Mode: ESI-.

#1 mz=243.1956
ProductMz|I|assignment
59.014|100|C2H3O2-
146.961|74|
171.139|41|C10H19O2-
89.025|14|C3H5O3-
87.009|11|C3H3O3-
174.955|9|
181.159|8|C12H21O-
208.176|8|
131.022|7|
Ion formula probably C14H27O3-. Confidence 0.65. The spectrum may be mixed. tR 11.8 min. Energy setting: 40.
Ranked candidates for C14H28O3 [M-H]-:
hydroxytetradecanoate, CCCCCCCCCCCC(O)CC(=O)O (10%)
not listed (90%)

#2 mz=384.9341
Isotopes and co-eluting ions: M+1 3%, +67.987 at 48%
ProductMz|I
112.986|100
Reads as inorganic or metal-containing ion. Confidence 0.65. tR 11.9 min. Energy setting: 40.

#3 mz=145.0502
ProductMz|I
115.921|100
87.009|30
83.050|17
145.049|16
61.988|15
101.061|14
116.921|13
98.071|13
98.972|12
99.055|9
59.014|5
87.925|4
Ion formula C6H9O4-; adduct and structure open. Much of the strong signal is not assigned to this ion. The spectrum may be mixed. tR 11.9 min. Energy setting: 40.

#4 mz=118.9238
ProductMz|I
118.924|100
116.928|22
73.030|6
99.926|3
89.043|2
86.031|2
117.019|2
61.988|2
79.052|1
Reads as inorganic or metal-containing ion. Confidence 0.80. tR 11.8 min. Energy setting: 40.

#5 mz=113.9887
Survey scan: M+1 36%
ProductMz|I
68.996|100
[M-H]- of C2HF3O2, probably Trifluoroacetic acid, O=C(O)C(F)(F)F. Likely class: Carboxylic acids and derivatives. What was isolated is the M+1 isotope of that ion. Confidence 0.77. tR 11.9 min. Energy setting: 40.

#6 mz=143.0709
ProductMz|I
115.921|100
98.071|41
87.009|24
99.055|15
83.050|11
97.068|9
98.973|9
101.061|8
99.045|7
Ion formula C7H11O3-; adduct and structure open. Much of the strong signal is not assigned to this ion. The spectrum may be mixed. tR 11.8 min. Energy setting: 40.

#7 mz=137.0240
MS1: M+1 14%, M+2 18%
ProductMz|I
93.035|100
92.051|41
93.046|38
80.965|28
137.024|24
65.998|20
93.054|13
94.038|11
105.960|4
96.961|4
Likely formula C7H6O3 ([M-H]-, ion C7H5O3-). tR 11.9 min. Energy setting: 40.

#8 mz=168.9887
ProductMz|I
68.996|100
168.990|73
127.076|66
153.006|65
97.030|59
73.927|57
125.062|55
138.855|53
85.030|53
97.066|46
Tentatively 1,1,1,2,3,3,3-Heptafluoropropane, FC(C(F)(F)F)C(F)(F)F (C3HF7, [M-H]-). tR 11.8 min. Energy setting: 40.

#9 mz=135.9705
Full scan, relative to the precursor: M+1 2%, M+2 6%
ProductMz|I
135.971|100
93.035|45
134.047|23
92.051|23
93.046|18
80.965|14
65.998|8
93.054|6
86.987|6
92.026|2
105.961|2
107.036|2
Likely formula C2H3NO4S ([M-H]-, ion C2H2NO4S-). tR 11.8 min. Energy setting: 40.

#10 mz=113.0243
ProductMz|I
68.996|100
Ion formula probably C5H5O3-. Much of the strong signal is not assigned to this ion. The spectrum may be mixed. tR 11.8 min. Energy setting: 40.

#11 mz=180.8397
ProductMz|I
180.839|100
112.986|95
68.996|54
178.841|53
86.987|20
Reads as inorganic or metal-containing ion. Confidence 0.80. The spectrum may be mixed. tR 11.9 min. Energy setting: 40.

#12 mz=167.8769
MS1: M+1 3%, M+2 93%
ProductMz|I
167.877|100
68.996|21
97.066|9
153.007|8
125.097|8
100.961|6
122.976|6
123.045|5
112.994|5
Unassigned. tR 11.8 min. Energy setting: 40.

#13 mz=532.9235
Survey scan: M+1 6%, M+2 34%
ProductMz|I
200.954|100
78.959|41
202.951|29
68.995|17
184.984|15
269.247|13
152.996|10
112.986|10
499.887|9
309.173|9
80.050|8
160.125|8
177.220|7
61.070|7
Reads as inorganic or metal-containing ion. Confidence 0.80. tR 11.9 min. Energy setting: 40.

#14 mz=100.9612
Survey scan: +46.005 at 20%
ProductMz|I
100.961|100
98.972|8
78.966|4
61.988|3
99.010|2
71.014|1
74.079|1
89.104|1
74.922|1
Reads as inorganic or metal-containing ion. A better scan would help confirm this. Confidence 0.78. tR 11.8 min. Energy setting: 40.

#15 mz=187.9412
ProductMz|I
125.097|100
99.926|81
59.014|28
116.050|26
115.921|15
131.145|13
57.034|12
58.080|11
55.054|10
Unassigned. tR 11.9 min. Energy setting: 40.

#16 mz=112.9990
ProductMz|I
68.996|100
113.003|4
Likely formula C3H2N2O3 ([M-H]-, ion C3HN2O3-). Much of the strong signal is not assigned to this ion. The spectrum may be mixed. tR 11.9 min. Energy setting: 40.

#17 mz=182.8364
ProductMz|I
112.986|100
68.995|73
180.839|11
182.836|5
Reads as inorganic or metal-containing ion. Confidence 0.80. The spectrum may be mixed. tR 11.7 min. Energy setting: 40.

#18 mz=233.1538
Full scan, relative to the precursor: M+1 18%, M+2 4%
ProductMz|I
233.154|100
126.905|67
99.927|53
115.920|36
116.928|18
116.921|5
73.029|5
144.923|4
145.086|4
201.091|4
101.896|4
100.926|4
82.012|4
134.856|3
Ion formula probably C15H21O2-. Much of the strong signal is not assigned to this ion. tR 11.8 min. Energy setting: 40.

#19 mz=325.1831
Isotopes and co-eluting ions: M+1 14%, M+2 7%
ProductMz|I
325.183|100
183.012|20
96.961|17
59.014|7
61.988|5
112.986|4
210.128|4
Ion formula probably C18H29O3S-. tR 11.9 min. Energy setting: 40.

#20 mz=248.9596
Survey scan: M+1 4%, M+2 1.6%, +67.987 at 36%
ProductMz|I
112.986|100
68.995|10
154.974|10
Reads as inorganic or metal-containing ion. Confidence 0.80. tR 11.9 min. Energy setting: 40.

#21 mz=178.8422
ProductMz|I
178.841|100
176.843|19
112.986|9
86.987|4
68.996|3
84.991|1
Reads as inorganic or metal-containing ion. Confidence 0.80. tR 11.8 min. Energy setting: 40.

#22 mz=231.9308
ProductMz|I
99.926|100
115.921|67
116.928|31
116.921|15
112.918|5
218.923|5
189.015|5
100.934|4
Reads as inorganic or metal-containing ion. Confidence 0.80. tR 11.8 min. Energy setting: 40.

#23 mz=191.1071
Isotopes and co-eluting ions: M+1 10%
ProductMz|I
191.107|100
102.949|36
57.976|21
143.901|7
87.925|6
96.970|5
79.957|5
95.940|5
Ion formula probably C12H15O2-. tR 11.9 min. Energy setting: 40.

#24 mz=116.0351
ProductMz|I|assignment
99.926|100|
73.029|64|C3H5O2-
98.025|58|C4H4NO2-
68.995|52|
59.014|43|C2H3O2-
69.999|34|
72.045|28|C3H6NO-
116.035|25|C4H6NO3- (precursor)
99.009|12|C4H3O3-
71.050|11|
74.025|9|C2H4NO2-
Ion formula C4H6NO3-; adduct and structure open. Confidence 0.93. The spectrum may be mixed. tR 11.9 min. Energy setting: 40.

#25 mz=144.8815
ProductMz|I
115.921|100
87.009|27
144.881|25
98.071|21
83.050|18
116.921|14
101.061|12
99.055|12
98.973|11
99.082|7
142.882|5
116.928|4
No confident match or formula. The spectrum may be mixed. tR 11.9 min. Energy setting: 40.

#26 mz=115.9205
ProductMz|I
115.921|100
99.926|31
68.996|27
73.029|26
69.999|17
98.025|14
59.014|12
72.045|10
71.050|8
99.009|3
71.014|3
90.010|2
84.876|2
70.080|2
Unknown. tR 11.9 min. Energy setting: 40.

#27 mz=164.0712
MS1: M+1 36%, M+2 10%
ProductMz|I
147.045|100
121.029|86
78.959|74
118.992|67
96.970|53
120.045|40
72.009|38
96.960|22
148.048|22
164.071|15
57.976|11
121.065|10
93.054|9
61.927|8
Mass differences fit NH3 to 147.045. tR 11.9 min. Energy setting: 40.

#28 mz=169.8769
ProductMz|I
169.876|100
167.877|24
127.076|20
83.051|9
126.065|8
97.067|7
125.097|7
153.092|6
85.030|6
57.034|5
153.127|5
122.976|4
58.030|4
Unknown. tR 11.8 min. Energy setting: 40.

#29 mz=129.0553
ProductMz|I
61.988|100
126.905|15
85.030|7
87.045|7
Ion formula C6H9O3-; adduct and structure open. Much of the strong signal is not assigned to this ion. The spectrum may be mixed. tR 11.9 min. Energy setting: 40.

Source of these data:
Species: Caenorhabditis elegans
Preparation in this study: Pooled samples resuspended in 120 uL water; HSS T3 UPLC, water/acetonitrile with 0.1% formic acid gradient; Q Exactive Orbitrap, positive and negative, 70-1000 m/z, data-dependent MS/MS.
Run details: method: negative mode; fraction: 4.5-5 min; treatment: heat shock; fractionation: fraction 4.5-5 min
Data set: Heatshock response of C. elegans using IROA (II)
